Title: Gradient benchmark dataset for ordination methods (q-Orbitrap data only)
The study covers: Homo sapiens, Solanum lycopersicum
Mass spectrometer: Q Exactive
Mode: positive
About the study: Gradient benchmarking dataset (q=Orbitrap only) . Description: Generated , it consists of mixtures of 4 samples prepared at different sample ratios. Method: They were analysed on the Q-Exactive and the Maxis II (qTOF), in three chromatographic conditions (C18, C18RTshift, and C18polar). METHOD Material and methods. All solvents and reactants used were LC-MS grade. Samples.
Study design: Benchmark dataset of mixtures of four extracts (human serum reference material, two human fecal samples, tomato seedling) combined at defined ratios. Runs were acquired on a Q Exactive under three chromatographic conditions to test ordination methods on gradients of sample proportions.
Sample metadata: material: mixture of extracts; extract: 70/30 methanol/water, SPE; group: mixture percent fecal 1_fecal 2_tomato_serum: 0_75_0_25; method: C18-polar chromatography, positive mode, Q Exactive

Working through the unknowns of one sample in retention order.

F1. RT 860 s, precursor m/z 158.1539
158.1539   999 C9H20NO+ (precursor)
135.9698   22
117.9593   52
116.9675   18
115.9641   17
102.0912   480 C5H12NO+
90.9766   130
76.9331   42
74.9377   24
Assignment: Ion C9H20NO+, likely [M+H]+ of C9H19NO; structure open.

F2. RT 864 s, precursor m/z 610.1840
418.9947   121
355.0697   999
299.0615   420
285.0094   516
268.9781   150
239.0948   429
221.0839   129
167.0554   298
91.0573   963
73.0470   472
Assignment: Reads as siloxane background ion.

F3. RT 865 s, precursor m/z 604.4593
586.4485   999 C33H64NO5S+
352.2527   199 C17H38NO4S+
334.2405   802 C17H36NO3S+
270.2433   155 C16H32NO2+
253.2154   515 C16H29O2+
252.2685   144 C17H34N+
124.0061   330 C2H6NO3S+
109.1010   192 C8H13+
95.0855   346 C7H11+
81.0699   291 C6H9+
Assignment: Ion C33H66NO6S+, likely [M+H]+ of C33H65NO6S; structure open. Class: Fatty Acyls.

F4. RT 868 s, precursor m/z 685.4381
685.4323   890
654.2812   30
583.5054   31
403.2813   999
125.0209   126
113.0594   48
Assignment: Best ion formula, uncertain: C42H63NaO4P+. Another ion of the same compound would help confirm this.

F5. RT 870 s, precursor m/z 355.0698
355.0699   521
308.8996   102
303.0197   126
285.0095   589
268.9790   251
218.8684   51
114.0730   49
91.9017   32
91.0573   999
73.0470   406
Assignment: Reads as siloxane background ion.

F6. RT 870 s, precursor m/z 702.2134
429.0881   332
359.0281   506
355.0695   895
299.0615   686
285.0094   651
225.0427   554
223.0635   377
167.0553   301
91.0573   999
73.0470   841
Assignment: Reads as siloxane background ion.

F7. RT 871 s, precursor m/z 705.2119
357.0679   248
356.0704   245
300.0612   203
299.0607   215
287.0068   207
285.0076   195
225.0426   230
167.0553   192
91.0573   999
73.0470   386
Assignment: No confident formula. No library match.

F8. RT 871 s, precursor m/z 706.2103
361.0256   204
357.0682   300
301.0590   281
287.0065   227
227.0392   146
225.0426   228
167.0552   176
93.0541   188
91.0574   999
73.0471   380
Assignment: By mass alone: 93.0541 C3H9O3+. No confident formula. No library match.

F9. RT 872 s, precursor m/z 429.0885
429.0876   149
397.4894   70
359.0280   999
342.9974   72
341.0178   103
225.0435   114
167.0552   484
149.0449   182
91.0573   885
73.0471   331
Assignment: Reads as siloxane background ion.

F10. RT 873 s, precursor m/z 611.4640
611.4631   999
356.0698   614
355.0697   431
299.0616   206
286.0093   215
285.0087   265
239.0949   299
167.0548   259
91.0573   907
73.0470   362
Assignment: Ion formula C37H64NaO5+; adduct and structure open. Another ion of the same compound would help confirm this. Much of the strong signal is not assigned to this ion.

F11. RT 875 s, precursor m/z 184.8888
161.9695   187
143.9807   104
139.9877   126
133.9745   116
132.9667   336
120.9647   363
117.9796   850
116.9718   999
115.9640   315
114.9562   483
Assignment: Reads as inorganic or metal-containing ion.

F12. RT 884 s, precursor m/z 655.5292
355.2624   999 C24H35O2+
337.2520   387 C24H33O+
309.2574   869 C23H33+
245.1537   169 C16H21O2+
227.1427   149 C16H19O+
149.1323   265 C11H17+
145.1010   613 C11H13+
119.0853   178 C9H11+
107.0856   172 C8H11+
81.0699   173 C6H9+
Assignment: Ion C42H71O5+, likely [M+H]+ of C42H70O5; structure open. Class: Steroids and steroid derivatives.
Chance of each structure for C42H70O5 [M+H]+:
12-keto lithocholic acid-oleic acid, CCCCCCCCC=CCCCCCCCC(=O)OC1CCC2(C)C(CCC3C2CC(=O)C2(C)C(C(C)CCC(=O)O)CCC32)C1 (in silico) (0.15)
none of these (0.85)

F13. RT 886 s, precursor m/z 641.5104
399.2837   381 C21H39N2O5+
381.2752   284 C21H37N2O4+
312.2526   185 C18H34NO3+
294.2423   719 C18H32NO2+
266.2476   353 C17H32NO+
237.2212   779 C16H29O+
145.0607   999 C5H9N2O3+
116.0340   275 C4H6NO3+
106.0498   661 C3H8NO3+
97.1012   173 C7H13+
Assignment: Ion C36H69N2O7+, likely [M+H]+ of C36H68N2O7; structure open. Class: Carboxylic acids and derivatives.
Chance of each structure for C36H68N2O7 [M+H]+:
CC(C)CCCCCCCCCCCC(=O)OC(CCCCCCCCCCC(C)C)CC(=O)NCC(=O)NC(CO)C(=O)O (0.10)
Topostin D (D640), CCCCCCCCCCCCCC(CC(=O)NCC(=O)NC(CO)C(=O)O)OC(=O)CCCCCCCCCCCC(C)C (0.08)
none of these (0.82)

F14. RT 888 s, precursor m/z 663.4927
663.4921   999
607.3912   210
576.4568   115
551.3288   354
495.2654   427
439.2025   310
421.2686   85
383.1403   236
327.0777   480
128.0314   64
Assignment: Ion formula C36H68N2NaO7+; adduct and structure open. Another ion of the same compound would help confirm this.

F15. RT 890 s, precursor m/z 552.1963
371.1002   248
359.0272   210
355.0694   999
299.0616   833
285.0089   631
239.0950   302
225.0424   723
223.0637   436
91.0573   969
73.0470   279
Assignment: Reads as siloxane background ion.

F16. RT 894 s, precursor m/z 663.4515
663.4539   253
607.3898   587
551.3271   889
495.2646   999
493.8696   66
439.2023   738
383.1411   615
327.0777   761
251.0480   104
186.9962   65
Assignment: Mass differences fit C4H8 to 607.3898. No confident formula. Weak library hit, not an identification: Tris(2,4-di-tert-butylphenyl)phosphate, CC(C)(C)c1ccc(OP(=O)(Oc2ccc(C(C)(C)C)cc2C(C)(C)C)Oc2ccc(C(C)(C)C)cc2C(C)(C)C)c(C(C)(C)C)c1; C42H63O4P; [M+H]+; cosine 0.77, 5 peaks.

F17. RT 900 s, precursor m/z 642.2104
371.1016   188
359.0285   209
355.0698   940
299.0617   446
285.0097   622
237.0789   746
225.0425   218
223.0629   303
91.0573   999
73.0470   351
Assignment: Reads as siloxane background ion.

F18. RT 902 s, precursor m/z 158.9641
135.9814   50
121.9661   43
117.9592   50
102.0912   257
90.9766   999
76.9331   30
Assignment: Reads as inorganic or metal-containing ion.

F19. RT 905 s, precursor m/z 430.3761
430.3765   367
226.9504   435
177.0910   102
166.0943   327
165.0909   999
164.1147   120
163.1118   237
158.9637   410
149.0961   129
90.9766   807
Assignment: Ion formula C29H49O2+; adduct and structure open. The selected precursor is its M+1 isotope peak.

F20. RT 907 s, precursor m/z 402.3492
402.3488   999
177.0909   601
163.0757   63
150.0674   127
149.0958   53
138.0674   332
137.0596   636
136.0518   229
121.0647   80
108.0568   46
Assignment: By mass alone: 149.0958 C10H13O+, 121.0647 C8H9O+. No confident formula. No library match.

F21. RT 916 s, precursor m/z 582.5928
537.5364   204 C34H69N2O2+
299.3049   173 C18H39N2O+
282.3101   56
282.2789   999 C18H36NO+
281.2951   238 C18H37N2+
99.0566   31
Assignment: [M+NH4]+ of C36H72N2O2; a weak lead is N-[2-(hexadecanoylamino)ethyl]octadecanamide, CCCCCCCCCCCCCCCCCC(=O)NCCNC(=O)CCCCCCCCCCCCCCC or something close to it.
Chance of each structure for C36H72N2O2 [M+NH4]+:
N-[2-(hexadecanoylamino)ethyl]octadecanamide, CCCCCCCCCCCCCCCCCC(=O)NCCNC(=O)CCCCCCCCCCCCCCC (0.46)
none of these (0.54)

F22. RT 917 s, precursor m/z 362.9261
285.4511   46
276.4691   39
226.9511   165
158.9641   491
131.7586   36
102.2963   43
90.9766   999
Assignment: Reads as inorganic or metal-containing ion.

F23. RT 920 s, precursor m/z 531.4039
431.3871   63 C29H51O2+
265.1069   570 C14H17O5+
165.0908   999 C10H13O2+
153.0909   94 C9H13O2+
149.0958   221 C10H13O+
147.0806   67 C10H11O+
137.0959   67 C9H13O+
119.0854   83 C9H11+
97.1012   85 C7H13+
83.0855   74 C6H11+
Assignment: [M+H]+ of C33H54O5; a weak lead is Cc1c(C)c(OC(=O)CCC(=O)O)c(C)c2c1CCC(C)(CCCC(C)CCCC(C)CCCC(C)C)O2 or something close to it.
Chance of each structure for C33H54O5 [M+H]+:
vitamin e succinate, Cc1c(C)c2c(c(C)c1OC(=O)CCC(=O)O)CCC(C)(CCCC(C)CCCC(C)CCCC(C)C)O2 (0.30)
Cc1c(C)c(OC(=O)CCC(=O)O)c(C)c2c1CCC(C)(CCCC(C)CCCC(C)CCCC(C)C)O2 (0.14)
C=CC(O)OC(=O)Oc1c(C)c(C)c2c(c1C)CCC(C)(CCCC(C)CCCC(C)CCCC(C)C)O2 (0.08)
COC(=O)CC(=O)Oc1c(C)c(C)c2c(c1C)CCC(C)(CCCC(C)CCCC(C)CCCC(C)C)O2 (0.07)
none of these (0.41)

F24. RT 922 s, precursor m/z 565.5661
565.5675   142 C36H73N2O2+ (precursor)
327.3367   200 C20H43N2O+
310.3100   980 C20H40NO+
309.3262   281 C20H41N2+
299.3053   200 C18H39N2O+
282.2788   999 C18H36NO+
281.2948   281 C18H37N2+
Assignment: [M+H]+ of C36H72N2O2; probably N-[2-(hexadecanoylamino)ethyl]octadecanamide, CCCCCCCCCCCCCCCCCC(=O)NCCNC(=O)CCCCCCCCCCCCCCC or a near isomer. Class: Fatty Acyls.
Chance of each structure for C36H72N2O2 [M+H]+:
N-[2-(hexadecanoylamino)ethyl]octadecanamide, CCCCCCCCCCCCCCCCCC(=O)NCCNC(=O)CCCCCCCCCCCCCCC (0.73)
none of these (0.27)

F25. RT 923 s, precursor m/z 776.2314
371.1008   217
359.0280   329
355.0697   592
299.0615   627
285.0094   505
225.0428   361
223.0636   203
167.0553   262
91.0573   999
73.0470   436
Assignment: Reads as siloxane background ion.

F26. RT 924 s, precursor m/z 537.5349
537.5341   52 C34H69N2O2+ (precursor)
299.3052   198 C18H39N2O+
282.2788   999 C18H36NO+
281.2949   264 C18H37N2+
Assignment: [M+H]+ of C34H68N2O2; probably N-[2-(hexadecanoylamino)ethyl]hexadecanamide, CCCCCCCCCCCCCCCC(=O)NCCNC(=O)CCCCCCCCCCCCCCC or a near isomer. Class: Fatty Acyls.
Chance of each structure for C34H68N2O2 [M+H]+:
N-[2-(hexadecanoylamino)ethyl]hexadecanamide, CCCCCCCCCCCCCCCC(=O)NCCNC(=O)CCCCCCCCCCCCCCC (0.73)
2-hexyl-N-[2-(2-hexyldecanoylamino)ethyl]decanamide, CCCCCCCCC(CCCCCC)C(=O)NCCNC(=O)C(CCCCCC)CCCCCCCC (0.04)
none of these (0.23)

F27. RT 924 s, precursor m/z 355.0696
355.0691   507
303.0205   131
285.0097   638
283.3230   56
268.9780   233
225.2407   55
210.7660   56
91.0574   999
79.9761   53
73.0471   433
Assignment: Reads as siloxane background ion.

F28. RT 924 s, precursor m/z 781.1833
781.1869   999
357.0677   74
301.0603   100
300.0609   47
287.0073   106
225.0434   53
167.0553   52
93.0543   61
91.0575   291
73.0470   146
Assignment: By mass alone: 93.0543 C3H9O3+. No confident formula. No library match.

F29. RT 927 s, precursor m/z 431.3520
431.3509   283 C28H47O3+ (precursor)
226.9514   551
207.1013   121 C12H15O3+
193.0856   140 C11H13O3+
167.0702   999 C9H11O3+
165.0905   127 C10H13O2+
158.9640   456
151.0752   335 C9H11O2+
137.0594   120 C8H9O2+
90.9766   934
Assignment: Best ion formula, uncertain: C28H47O3+.
Chance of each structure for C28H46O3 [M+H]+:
CC(=CCC1=C(O)C(C)=C(C)C(=O)C1=O)CCCC(C)CCCC(C)CCCC(C)C (0.28)
CC1=C(C)C2=C(CCC(C)(CCCC(C)CCCC(C)CCCC(C)C)O2)C(=O)C1=O (0.16)
COC1=C(CC=C(C)CCCC(C)CCCC(C)CCCC(C)C)C(=O)C(C)=CC1=O (0.04)
none of these (0.52)

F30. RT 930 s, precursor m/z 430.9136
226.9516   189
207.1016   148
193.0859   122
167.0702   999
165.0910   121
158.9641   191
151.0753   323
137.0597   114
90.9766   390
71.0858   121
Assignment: Probably not a sample metabolite as such: salt cluster ion, C6H6O12Na7+. A better scan would help confirm this.

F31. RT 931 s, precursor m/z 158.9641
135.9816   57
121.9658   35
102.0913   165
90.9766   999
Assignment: Reads as inorganic or metal-containing ion.

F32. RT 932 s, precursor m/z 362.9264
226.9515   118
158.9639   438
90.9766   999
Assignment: Probably not a sample metabolite as such: salt cluster ion, C5H5O10Na6+.

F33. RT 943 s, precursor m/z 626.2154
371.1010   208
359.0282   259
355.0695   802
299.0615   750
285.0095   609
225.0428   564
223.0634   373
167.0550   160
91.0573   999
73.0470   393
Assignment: Reads as siloxane background ion.

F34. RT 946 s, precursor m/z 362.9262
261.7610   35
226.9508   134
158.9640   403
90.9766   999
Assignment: Probably not a sample metabolite as such: salt cluster ion, C5H5O10Na6+.
